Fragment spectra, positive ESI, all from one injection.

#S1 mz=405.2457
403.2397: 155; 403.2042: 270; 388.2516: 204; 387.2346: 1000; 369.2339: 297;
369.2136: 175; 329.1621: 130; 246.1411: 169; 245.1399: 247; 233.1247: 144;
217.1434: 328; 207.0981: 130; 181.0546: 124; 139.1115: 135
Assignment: The ion is C20H37O8+. This scan alone may not settle the call. Elutes at 4.2 min.

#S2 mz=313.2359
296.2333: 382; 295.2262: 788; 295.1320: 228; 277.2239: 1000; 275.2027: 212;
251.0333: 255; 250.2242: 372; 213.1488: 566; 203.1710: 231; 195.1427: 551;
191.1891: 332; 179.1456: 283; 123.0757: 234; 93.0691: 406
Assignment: Tentative composition C18H33O4+. Some main peaks are unassigned, so the spectrum may be mixed. Elutes at 4.2 min.

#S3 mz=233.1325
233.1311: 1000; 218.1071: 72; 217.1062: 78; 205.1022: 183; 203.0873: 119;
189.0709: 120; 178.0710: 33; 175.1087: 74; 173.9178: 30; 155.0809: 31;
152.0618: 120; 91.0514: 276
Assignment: Tentative composition C18H17+. Elutes at 4.1 min.

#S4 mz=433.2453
431.2336: 66; 417.2415: 61; 416.2379: 144; 415.2321: 958 C21H35O8+; 398.2241: 53;
397.2271: 329; 246.1408: 96; 245.1394: 640 C12H21O5+; 228.1330: 58; 227.1291: 1000 C12H19O4+;
189.1164: 254; 183.0961: 72; 171.1020: 72 C9H15O3+; 97.1062: 54
Assignment: Tentative composition C21H37O9+. Elutes at 4.3 min.

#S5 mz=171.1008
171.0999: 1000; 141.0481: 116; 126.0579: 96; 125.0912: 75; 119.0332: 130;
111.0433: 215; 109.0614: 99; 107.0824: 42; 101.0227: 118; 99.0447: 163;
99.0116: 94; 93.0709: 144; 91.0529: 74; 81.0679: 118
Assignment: C9H15O3+; most likely C9H14O3 as [M+H]+. No structure assigned. Elutes at 4.1 min.

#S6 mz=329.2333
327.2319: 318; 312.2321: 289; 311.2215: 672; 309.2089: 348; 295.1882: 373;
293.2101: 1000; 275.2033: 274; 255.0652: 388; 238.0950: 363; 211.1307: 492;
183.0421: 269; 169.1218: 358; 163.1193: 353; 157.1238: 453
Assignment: Tentative composition C18H33O5+. Elutes at 4.4 min.

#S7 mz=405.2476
405.2473: 322 precursor; 403.1683: 293; 389.2432: 183; 387.2379: 644 C20H35O7+; 313.1047: 139;
278.2223: 153; 265.0963: 141; 246.1434: 196; 245.1376: 1000 C12H21O5+; 227.1309: 210;
217.1430: 603 C11H21O4+; 189.1090: 232; 178.0562: 181; 171.1020: 275 C9H15O3+
Assignment: Tentative composition C20H37O8+. Elutes at 4.1 min.

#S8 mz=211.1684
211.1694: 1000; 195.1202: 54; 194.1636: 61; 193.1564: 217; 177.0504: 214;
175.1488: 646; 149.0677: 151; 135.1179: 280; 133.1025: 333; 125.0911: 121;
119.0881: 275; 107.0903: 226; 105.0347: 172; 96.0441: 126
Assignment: C13H23O2+; most likely C13H22O2 as [M+H]+. No structure assigned. Elutes at 3.9 min.

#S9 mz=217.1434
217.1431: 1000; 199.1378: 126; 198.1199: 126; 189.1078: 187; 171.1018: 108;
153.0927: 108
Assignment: The ion is C11H21O4+. This scan alone may not settle the call. Elutes at 4.3 min.

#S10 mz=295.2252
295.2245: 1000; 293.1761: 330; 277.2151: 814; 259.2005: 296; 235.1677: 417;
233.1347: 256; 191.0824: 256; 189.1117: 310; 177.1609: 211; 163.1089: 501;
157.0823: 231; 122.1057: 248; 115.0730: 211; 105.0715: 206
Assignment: Tentative composition C18H31O3+. Some main peaks are unassigned, so the spectrum may be mixed. Elutes at 4.2 min.

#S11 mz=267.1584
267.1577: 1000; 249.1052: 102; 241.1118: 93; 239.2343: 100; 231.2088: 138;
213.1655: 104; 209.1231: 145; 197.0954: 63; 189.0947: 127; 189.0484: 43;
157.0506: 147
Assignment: Tentative composition C15H23O4+. This scan alone may not settle the call. Elutes at 4.3 min.

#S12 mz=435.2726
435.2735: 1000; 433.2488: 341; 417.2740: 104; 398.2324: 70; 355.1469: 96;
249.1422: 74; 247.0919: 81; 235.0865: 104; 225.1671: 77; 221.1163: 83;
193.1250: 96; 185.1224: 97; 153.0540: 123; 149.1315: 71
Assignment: Tentative composition C25H39O6+. This scan alone may not settle the call. Elutes at 4.4 min.

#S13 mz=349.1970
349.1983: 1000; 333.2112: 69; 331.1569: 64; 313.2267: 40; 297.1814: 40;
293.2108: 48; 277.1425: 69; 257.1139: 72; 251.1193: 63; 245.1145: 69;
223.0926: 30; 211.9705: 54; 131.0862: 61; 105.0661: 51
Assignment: Tentative composition C18H30NaO5+. This scan alone may not settle the call. Elutes at 4.1 min.

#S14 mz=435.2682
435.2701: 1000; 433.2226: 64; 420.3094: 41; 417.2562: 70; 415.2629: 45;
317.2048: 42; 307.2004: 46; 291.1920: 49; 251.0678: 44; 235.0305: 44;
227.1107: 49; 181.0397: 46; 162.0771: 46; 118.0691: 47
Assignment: Mass differences fit H2O to 417.2562, HF to 415.2629. No confident formula. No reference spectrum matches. Elutes at 4.2 min.

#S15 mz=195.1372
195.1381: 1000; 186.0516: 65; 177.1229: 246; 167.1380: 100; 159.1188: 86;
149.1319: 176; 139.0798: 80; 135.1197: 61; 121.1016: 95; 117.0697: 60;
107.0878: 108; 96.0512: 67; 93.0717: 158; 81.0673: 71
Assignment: C12H19O2+; most likely C12H18O2 as [M+H]+. No structure assigned. Elutes at 4.1 min.

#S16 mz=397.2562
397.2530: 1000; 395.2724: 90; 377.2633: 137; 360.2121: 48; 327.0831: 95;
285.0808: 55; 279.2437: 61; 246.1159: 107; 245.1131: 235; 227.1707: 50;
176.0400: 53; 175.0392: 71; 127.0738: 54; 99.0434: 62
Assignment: Tentative composition C20H38NaO6+. This ion alone may not settle the call. Elutes at 4.2 min.

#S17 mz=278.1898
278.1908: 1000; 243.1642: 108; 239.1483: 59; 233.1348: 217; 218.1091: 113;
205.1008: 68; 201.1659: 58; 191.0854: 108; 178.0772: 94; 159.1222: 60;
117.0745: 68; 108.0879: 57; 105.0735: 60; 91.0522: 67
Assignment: The ion is C20H24N+. Elutes at 4.2 min.

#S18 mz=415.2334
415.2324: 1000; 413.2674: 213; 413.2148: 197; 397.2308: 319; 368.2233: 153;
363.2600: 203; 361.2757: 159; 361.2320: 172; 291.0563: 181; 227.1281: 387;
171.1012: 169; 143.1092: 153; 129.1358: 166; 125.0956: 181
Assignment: Tentative composition C21H35O8+. This ion alone may not settle the call. Some main peaks are unassigned, so the spectrum may be mixed. Elutes at 4.3 min.

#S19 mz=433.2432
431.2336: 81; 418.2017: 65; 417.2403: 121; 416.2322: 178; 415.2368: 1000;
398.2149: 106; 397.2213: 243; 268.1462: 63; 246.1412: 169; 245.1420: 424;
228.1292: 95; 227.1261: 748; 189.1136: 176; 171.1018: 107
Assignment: The ion is C21H37O9+. This scan alone may not settle the call. Elutes at 4.4 min.

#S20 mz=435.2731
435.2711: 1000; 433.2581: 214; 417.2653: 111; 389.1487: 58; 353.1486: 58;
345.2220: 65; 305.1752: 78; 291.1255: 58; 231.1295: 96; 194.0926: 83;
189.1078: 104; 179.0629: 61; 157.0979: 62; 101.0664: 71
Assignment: Tentative composition C25H39O6+. This scan alone may not settle the call. Elutes at 4.5 min.

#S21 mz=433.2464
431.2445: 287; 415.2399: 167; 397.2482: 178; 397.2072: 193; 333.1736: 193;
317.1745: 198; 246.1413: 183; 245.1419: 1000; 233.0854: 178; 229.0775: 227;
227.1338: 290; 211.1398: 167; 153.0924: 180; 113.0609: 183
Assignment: The ion is C21H37O9+. This scan alone may not settle the call. Some main peaks are unassigned, so the spectrum may be mixed. Elutes at 4.3 min.

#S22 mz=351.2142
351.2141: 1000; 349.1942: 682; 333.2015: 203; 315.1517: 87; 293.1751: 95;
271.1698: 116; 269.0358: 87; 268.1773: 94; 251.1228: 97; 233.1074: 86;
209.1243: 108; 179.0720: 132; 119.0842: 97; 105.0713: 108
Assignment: The ion is C20H31O5+. This scan alone may not settle the call. Elutes at 3.9 min.

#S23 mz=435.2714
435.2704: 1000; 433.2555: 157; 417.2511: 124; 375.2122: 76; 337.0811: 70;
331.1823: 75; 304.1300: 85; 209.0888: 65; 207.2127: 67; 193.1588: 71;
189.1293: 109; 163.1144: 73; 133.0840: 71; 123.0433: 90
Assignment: Tentative composition C25H39O6+. This scan alone may not settle the call. Elutes at 4.5 min.

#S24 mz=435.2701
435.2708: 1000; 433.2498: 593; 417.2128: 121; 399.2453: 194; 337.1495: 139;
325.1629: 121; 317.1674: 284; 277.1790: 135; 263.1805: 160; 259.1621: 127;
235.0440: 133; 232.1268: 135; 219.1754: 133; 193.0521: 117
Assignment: Tentative composition C25H39O6+. This scan alone may not settle the call. Elutes at 4.4 min.

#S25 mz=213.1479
213.1452: 420; 195.1363: 1000 C12H19O2+; 177.1289: 322; 168.0481: 80; 150.1356: 127;
149.1344: 196; 135.1134: 98; 123.1120: 81; 121.0972: 88; 113.0607: 81 C6H9O2+;
107.0847: 102 C8H11+; 100.0845: 79; 93.0706: 71 C7H9+; 91.0560: 79
Assignment: C12H21O3+; most likely C12H20O3 as [M+H]+. No structure assigned. This scan alone may not settle the call. Elutes at 4.2 min.
Chance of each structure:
Dodecanedioic acid, O=C(O)CCCCCCCCCCC(=O)O as [M+H-H2O]+: 0.15
oxacyclotridecane-2,9-dione, O=C1CCCCCCC(=O)OCCCC1 as [M+H]+: 0.05
something else: 0.80

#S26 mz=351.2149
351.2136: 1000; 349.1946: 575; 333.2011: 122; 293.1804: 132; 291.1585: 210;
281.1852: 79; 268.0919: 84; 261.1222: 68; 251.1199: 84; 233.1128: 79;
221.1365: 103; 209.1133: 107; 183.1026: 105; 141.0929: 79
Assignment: Tentative composition C20H31O5+. This scan alone may not settle the call. Elutes at 3.9 min.

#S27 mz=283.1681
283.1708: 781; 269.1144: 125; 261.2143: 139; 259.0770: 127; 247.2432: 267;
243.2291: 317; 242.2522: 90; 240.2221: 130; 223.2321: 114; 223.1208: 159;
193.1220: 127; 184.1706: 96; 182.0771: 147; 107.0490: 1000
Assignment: The ion is C19H23O2+. This scan alone may not settle the call. Elutes at 4.4 min.

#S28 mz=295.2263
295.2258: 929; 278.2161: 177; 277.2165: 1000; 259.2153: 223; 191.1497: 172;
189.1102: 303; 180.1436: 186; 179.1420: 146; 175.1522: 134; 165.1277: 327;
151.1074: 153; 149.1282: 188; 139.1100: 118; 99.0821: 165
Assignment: The ion is C18H31O3+. Elutes at 4.1 min.

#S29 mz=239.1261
205.1948: 115; 180.0891: 78; 179.1101: 110; 164.0785: 87; 163.0751: 1000 C10H11O2+;
161.1393: 61; 159.0805: 66 C11H11O+; 105.0378: 192; 99.0789: 98
Assignment: C13H19O4+; most likely C13H18O4 as [M+H]+. No structure assigned. Likely class: Benzene and substituted derivatives. This scan alone may not settle the call. Elutes at 4.1 min.
Chance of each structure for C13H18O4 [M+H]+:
1-(2-hydroxypropoxy)propan-2-yl benzoate, CC(O)COCC(C)OC(=O)c1ccccc1: 0.17
1-(1-hydroxypropan-2-yloxy)propan-2-yl benzoate, CC(CO)OCC(C)OC(=O)c1ccccc1: 0.08
2-(2-hydroxypropoxy)propyl benzoate, CC(O)COC(C)COC(=O)c1ccccc1: 0.08
3-(3-hydroxypropoxy)propyl benzoate, O=C(OCCCOCCCO)c1ccccc1: 0.05
2-(1-hydroxypropan-2-yloxy)propyl benzoate, CC(CO)OC(C)COC(=O)c1ccccc1: 0.04
something else: 0.58

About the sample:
MS platform: maXis
Run type: blank
Project: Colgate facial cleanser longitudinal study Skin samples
Keywords: Facial cleanser, skin, temporal
